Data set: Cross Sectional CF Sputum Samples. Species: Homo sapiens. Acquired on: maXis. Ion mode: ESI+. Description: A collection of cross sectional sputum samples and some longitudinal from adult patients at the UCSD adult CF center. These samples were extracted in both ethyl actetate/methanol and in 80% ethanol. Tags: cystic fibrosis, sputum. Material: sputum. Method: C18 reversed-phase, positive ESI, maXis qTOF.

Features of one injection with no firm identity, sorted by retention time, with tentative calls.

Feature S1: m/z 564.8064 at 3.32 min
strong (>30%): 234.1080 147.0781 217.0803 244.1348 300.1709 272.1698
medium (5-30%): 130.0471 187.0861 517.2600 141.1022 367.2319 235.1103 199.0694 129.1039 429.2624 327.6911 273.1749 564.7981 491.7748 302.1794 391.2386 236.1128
Not annotated.

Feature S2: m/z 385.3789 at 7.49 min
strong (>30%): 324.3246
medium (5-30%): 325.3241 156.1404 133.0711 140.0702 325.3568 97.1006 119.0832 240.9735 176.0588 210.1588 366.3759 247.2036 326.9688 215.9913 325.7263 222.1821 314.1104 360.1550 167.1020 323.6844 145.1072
Best ion formula, uncertain: C23H49N2O2+.

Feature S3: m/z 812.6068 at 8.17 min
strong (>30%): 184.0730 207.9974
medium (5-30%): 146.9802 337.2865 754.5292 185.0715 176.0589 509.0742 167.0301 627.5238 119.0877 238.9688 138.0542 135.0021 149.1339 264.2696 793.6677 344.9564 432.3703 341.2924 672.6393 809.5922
Best ion formula, uncertain: C46H85NO8P+. The selected precursor is its M+2 isotope peak.

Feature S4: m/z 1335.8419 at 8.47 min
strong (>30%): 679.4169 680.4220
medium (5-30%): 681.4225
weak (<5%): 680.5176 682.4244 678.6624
Best ion formula, uncertain: C78H120NaO16+. This ion alone may not settle the call. Some main peaks are unassigned, so the spectrum may be mixed.

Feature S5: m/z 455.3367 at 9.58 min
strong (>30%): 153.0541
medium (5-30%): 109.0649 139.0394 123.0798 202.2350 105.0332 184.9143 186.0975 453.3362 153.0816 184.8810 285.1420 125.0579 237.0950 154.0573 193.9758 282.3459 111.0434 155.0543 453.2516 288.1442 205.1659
[M+H-H2O]+ of C27H44N4O3; a weak lead is CN(C)CCNC(=O)C(C)(C)NC(=O)c1cc2c(n(CC3CCCCC3)c1=O)CCCCCC2 or something close to it.
Fragment ions: 105.0332: C7H5O+; 109.0649: C7H9O+; 111.0434: C6H7O2+; 123.0798: C8H11O+; 153.0541: C6H7N3O2+•; 205.1659: C8H21N4O2+
Candidates for C27H44N4O3 [M+H-H2O]+, with the chance of each: 0.19 CN(C)CCNC(=O)C(C)(C)NC(=O)c1cc2c(n(CC3CCCCC3)c1=O)CCCCCC2; 0.81 other

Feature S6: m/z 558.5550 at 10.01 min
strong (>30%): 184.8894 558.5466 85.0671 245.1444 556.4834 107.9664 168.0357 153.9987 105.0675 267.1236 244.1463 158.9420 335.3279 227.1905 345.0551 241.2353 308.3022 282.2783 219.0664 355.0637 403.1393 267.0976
Best ion formula, uncertain: C36H73NNaO+. This ion alone may not settle the call.

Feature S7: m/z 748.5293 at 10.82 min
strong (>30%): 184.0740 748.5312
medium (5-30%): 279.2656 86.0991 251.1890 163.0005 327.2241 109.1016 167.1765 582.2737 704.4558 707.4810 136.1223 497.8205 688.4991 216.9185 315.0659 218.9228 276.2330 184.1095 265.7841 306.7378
Best ion formula, uncertain: C43H75NO7P+. Likely class: Glycerophospholipids.
Fragment ions: 109.1016: C8H13+; 163.0005: CH8O7P+; 184.0740: C5H15NO4P+; 184.1095: C6H19NO3P+; 251.1890: C15H25NO2+•; 276.2330: C18H30NO+; 748.5312: C43H75NO7P+ precursor
